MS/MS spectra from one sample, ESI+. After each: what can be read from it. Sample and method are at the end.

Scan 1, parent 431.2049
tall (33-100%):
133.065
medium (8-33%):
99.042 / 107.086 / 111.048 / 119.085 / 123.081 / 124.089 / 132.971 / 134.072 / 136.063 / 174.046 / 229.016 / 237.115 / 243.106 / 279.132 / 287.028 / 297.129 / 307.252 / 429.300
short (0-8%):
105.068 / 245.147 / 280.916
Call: Best ion formula, uncertain: C24H31O7+. This scan alone may not settle the call. RT = 347 s

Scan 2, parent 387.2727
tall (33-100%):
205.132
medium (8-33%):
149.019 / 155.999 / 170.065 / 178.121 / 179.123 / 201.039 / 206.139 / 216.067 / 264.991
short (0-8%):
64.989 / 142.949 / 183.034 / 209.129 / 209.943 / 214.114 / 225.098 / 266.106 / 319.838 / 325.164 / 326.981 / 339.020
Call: The ion is C20H36N4NaO2+. This scan alone may not settle the call. RT = 239 s

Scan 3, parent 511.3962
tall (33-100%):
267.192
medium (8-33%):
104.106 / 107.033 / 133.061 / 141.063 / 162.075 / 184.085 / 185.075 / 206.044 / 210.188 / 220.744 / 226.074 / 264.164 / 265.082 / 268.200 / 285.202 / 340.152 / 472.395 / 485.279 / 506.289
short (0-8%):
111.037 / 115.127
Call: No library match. Formula: undetermined. Fragments with one fitting formula: 107.033 C3H7O4+, 104.106 C5H14NO+. RT = 378 s

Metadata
Organism listed for the study: Homo sapiens
Mass spectrometer: maXis
Preparation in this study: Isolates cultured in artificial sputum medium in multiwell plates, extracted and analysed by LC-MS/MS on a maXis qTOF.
Medium: artificial sputum medium
Material: culture
Title: CF Strains ASM Media
Keywords: Cystic Fibrosis, isolates, pathogen
